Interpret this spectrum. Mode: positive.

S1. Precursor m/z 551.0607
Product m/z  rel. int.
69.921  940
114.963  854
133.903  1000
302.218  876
Likely inorganic or metal-containing ion. tR 502 s. Collision energy 50.

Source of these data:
Species: Homo sapiens (uninfected)
Instrument: Thermo Orbitrap Exploris 240
Time: 8 h
Treatment: vehicle (DMSO)
Material: red blood cells
Health: uninfected
This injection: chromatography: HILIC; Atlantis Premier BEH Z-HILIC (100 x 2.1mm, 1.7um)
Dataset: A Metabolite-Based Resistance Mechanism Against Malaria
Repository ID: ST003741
